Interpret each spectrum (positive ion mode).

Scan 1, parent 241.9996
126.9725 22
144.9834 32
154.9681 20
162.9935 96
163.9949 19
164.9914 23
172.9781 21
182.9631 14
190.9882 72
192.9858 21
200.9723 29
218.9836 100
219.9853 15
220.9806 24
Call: Likely inorganic or metal-containing ion. A better scan would help confirm this. Eluted at 0.2 min.

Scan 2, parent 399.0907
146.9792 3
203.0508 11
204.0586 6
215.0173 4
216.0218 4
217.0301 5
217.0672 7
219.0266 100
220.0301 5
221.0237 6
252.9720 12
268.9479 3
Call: Ion formula probably C15H20NaO11+. This ion alone may not settle the call. Eluted at 0.2 min.
Peaks:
- 219.0266 C9H8NaO5+
- 217.0672 C7H14NaO6+

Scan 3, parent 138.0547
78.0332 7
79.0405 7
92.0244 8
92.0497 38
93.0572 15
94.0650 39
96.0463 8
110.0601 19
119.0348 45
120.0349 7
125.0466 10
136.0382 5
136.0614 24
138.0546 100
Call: Composition C7H8NO2+; not identified further. Eluted at 0.3 min.
Peaks:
- 138.0546 C7H8NO2+ precursor
- 125.0466 C6H7NO2+•
- 110.0601 C6H8NO+
- 94.0650 C6H8N+
- 93.0572 C6H7N+•
- 92.0497 C6H6N+
- 78.0332 C5H4N+

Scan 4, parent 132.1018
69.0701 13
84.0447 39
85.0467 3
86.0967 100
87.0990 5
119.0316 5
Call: Tentatively Leucine, CC(C)CC(N)C(=O)O or a related isomer (C6H13NO2, [M+H]+). Class: Carboxylic acids and derivatives. Eluted at 0.3 min.
Ranked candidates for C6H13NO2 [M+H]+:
- Leucine, CC(C)CC(N)C(=O)O, p=62%
- Isoleucine, CCC(C)C(N)C(=O)O, p=5%
- not listed, p=33%
Peaks:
- 86.0967 C5H12N+
- 84.0447 C4H6NO+
- 69.0701 C5H9+

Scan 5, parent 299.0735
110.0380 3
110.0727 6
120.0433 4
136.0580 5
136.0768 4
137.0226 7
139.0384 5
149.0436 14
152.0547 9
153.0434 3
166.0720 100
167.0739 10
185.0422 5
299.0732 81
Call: Ion formula probably C11H16NaO8+. A better scan would help confirm this. Much of the strong signal is not assigned to this ion. Eluted at 0.4 min.

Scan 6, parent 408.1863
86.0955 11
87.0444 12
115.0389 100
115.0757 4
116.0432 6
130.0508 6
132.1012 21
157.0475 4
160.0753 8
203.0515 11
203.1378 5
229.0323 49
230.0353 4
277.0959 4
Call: Ion formula probably C16H27N5NaO6+. This ion alone may not settle the call. Eluted at 0.4 min.
Peaks:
- 229.0323 C7H7N3O6+•
- 203.0515 C6H12NaO6+
- 160.0753 C10H10NO+
- 132.1012 C6H14NO2+
- 115.0389 C5H7O3+
- 87.0444 C4H7O2+
- 86.0955 C5H12N+

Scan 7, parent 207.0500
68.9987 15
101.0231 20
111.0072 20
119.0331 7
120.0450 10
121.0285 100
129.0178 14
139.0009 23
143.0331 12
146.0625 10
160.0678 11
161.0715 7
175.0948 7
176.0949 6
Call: Ion C7H11O7+, likely [M+H]+ of C7H10O7; structure open. Eluted at 0.5 min.

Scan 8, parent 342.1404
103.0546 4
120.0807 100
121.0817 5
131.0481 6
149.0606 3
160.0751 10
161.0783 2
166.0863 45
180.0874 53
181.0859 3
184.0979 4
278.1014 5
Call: Ion formula probably C12H24NO10+. A better scan would help confirm this. Eluted at 0.5 min.
Peaks:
- 180.0874 C6H14NO5+
- 166.0863 C9H12NO2+
- 160.0751 C10H10NO+
- 131.0481 C9H7O+
- 103.0546 C8H7+

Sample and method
Source given for the study: food metagenome
Instrument: maXis
Material: food and beverage
Extract: ethanol
Method: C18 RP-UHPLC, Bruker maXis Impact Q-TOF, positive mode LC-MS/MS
Study: Global Foodomics dataset 3500
MassIVE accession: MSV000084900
